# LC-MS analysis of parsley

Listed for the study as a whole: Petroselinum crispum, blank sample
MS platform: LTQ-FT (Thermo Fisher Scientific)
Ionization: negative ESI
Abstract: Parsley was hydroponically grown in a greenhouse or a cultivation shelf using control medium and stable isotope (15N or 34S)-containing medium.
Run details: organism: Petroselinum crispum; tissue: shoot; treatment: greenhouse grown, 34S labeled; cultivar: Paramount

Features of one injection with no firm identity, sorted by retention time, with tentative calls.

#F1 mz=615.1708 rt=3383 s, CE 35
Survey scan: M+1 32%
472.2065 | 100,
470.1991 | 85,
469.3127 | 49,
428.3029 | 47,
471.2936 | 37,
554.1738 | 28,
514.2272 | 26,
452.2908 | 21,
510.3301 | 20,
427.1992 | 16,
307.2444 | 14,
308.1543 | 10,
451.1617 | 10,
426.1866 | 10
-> The ion is C30H31O14-. A better scan would help confirm this. Much of the strong signal is not assigned to this ion.

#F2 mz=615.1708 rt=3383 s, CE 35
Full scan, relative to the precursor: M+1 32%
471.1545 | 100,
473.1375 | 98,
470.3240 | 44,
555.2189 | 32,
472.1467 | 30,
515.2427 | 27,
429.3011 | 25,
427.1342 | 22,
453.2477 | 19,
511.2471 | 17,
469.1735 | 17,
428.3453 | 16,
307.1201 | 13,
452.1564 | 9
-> The ion is C30H31O14-. A better scan would help confirm this. Much of the strong signal is not assigned to this ion.

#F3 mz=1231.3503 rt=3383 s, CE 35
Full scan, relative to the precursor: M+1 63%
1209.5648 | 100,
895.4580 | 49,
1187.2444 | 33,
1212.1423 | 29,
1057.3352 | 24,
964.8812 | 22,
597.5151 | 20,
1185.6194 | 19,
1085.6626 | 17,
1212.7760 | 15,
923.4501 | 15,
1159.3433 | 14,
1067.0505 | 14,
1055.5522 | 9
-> Best ion formula, uncertain: C60H63O28-. Another ion of the same compound would help confirm this. Much of the strong signal is not assigned to this ion.

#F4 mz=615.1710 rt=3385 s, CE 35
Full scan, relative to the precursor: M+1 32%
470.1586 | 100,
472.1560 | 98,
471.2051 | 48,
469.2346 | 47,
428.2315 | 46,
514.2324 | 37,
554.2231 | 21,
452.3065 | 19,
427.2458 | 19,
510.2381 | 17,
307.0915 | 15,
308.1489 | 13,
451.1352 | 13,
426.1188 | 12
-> The ion is C30H31O14-. A better scan would help confirm this.

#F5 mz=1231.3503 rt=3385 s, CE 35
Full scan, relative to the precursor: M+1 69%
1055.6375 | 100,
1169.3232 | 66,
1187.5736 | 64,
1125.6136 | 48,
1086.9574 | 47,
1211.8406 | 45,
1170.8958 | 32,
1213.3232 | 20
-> The ion is C60H63O28-. Another ion of the same compound would help confirm this. Much of the strong signal is not assigned to this ion.

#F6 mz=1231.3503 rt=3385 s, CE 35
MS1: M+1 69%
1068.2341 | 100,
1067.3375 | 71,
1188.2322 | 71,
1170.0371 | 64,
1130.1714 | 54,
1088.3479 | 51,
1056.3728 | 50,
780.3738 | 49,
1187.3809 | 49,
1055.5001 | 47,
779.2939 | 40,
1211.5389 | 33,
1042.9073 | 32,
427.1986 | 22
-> The ion is C60H63O28-. Another ion of the same compound would help confirm this.

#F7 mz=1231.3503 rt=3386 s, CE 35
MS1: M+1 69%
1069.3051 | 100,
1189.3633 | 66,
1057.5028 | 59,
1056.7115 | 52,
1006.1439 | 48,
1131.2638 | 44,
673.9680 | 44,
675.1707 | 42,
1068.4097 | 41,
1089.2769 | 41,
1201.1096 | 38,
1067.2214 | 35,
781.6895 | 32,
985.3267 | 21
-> The ion is C60H63O28-. Another ion of the same compound would help confirm this. Much of the strong signal is not assigned to this ion.

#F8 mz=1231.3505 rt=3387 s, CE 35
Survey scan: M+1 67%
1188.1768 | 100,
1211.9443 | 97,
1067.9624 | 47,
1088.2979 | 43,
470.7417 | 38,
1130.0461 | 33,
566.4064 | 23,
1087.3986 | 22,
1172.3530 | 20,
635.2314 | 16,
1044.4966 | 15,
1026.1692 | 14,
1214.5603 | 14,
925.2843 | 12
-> Best ion formula, uncertain: C60H63O28-. Another ion of the same compound would help confirm this. Much of the strong signal is not assigned to this ion.

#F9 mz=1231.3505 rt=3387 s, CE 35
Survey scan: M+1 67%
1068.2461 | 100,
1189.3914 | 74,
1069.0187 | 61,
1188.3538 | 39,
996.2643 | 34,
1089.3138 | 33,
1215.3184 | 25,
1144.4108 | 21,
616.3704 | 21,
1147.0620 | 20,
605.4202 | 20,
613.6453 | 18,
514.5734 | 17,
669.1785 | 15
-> Best ion formula, uncertain: C60H63O28-. Another ion of the same compound would help confirm this. Much of the strong signal is not assigned to this ion.

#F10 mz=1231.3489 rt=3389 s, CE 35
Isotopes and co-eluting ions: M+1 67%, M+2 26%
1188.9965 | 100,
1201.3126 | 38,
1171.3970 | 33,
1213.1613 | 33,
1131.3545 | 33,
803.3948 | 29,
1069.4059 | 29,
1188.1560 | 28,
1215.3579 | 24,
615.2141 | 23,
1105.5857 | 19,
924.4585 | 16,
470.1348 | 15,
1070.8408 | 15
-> The ion is C60H63O28-. Another ion of the same compound would help confirm this. Much of the strong signal is not assigned to this ion.

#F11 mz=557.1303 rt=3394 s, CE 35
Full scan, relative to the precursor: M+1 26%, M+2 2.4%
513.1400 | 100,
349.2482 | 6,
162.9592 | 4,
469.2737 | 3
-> Tentative formulas, best first: C27H25O13-, score 0.66. If right, neutral C27H26O13, [M-H]-. Neutral losses: CO2 to 513.1400.

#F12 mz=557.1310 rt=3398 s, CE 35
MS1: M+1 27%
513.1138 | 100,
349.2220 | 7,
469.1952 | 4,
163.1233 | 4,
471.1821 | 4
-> Best ion formula, uncertain: C27H25O13-. A better scan would help confirm this. Much of the strong signal is not assigned to this ion.

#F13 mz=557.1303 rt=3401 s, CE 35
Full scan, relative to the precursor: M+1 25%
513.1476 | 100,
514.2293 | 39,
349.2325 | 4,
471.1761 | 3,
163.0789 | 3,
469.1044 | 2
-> Best ion formula, uncertain: C27H25O13-. A better scan would help confirm this.

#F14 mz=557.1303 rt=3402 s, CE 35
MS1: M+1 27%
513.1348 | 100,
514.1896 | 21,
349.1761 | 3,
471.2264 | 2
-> Best ion formula, uncertain: C27H25O13-. A better scan would help confirm this.

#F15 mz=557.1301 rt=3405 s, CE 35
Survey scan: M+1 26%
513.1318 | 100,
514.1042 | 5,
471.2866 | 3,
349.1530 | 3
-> Best ion formula, uncertain: C27H25O13-. A better scan would help confirm this. Much of the strong signal is not assigned to this ion.

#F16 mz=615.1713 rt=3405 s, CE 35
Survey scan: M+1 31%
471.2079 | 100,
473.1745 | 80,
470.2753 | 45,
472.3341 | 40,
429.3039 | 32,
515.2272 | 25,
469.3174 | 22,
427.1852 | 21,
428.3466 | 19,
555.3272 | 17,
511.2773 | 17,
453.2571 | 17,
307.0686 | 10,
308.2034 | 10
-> The ion is C30H31O14-. A better scan would help confirm this. Much of the strong signal is not assigned to this ion.

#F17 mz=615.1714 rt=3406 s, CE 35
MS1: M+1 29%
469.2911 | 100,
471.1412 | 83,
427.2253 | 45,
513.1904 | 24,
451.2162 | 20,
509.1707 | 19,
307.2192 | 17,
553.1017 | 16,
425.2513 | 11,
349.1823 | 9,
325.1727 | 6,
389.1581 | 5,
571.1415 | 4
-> The ion is C30H31O14-. A better scan would help confirm this.

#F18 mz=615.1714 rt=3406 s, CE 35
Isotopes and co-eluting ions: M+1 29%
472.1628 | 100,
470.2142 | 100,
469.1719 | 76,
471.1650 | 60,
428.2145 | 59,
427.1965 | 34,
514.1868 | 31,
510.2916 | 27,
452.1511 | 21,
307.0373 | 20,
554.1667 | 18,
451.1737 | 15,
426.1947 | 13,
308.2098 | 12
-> The ion is C30H31O14-. A better scan would help confirm this.

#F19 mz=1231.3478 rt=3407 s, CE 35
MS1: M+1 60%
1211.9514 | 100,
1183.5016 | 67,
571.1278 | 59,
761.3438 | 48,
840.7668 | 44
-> The ion is C60H63O28-. Another ion of the same compound would help confirm this. Much of the strong signal is not assigned to this ion.

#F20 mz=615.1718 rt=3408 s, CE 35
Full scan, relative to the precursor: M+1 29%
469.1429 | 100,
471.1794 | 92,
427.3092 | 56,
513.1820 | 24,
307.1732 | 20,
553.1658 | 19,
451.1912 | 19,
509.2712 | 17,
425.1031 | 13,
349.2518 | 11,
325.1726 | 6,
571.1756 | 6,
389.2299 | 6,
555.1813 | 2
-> The ion is C30H31O14-. A better scan would help confirm this. Much of the strong signal is not assigned to this ion.

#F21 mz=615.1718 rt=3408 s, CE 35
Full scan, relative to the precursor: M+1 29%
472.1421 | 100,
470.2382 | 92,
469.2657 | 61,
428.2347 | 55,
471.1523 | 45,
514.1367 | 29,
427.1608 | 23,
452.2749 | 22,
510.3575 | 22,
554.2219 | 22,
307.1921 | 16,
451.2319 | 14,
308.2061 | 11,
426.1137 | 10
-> The ion is C30H31O14-. A better scan would help confirm this. Much of the strong signal is not assigned to this ion.

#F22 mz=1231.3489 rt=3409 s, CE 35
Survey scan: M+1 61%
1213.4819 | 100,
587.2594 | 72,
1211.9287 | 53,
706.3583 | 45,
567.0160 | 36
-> Best ion formula, uncertain: C60H63O28-. Another ion of the same compound would help confirm this. Much of the strong signal is not assigned to this ion.

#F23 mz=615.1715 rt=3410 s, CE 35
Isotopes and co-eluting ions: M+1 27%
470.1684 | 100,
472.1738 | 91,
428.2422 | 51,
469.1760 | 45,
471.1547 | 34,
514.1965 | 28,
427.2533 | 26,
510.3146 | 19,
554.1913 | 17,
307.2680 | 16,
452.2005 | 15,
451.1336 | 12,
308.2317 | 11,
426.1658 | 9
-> The ion is C30H31O14-. A better scan would help confirm this. Much of the strong signal is not assigned to this ion.

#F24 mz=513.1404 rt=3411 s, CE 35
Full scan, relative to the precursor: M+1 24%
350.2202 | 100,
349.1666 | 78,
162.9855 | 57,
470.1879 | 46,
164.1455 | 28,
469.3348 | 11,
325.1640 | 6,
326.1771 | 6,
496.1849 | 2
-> The ion is C26H25O11-. A better scan would help confirm this. Much of the strong signal is not assigned to this ion.

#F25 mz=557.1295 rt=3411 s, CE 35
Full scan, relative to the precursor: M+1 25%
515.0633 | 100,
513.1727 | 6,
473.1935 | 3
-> Best ion formula, uncertain: C27H25O13-. A better scan would help confirm this. Much of the strong signal is not assigned to this ion.

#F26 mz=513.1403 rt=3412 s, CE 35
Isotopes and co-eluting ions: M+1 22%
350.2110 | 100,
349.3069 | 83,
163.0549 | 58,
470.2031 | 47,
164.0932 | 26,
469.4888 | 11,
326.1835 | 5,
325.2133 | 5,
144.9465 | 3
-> The ion is C26H25O11-. A better scan would help confirm this. Much of the strong signal is not assigned to this ion.

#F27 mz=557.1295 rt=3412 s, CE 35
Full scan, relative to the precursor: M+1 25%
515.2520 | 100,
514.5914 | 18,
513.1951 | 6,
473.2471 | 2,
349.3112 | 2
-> Best ion formula, uncertain: C27H25O13-. A better scan would help confirm this. Much of the strong signal is not assigned to this ion.

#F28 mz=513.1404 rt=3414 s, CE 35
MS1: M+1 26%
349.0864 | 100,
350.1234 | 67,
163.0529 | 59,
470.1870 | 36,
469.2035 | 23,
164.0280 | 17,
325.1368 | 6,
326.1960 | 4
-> The ion is C26H25O11-. A better scan would help confirm this.

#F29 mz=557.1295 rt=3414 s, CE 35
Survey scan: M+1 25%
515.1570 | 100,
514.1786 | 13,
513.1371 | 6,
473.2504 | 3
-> Best ion formula, uncertain: C27H25O13-. A better scan would help confirm this. Much of the strong signal is not assigned to this ion.
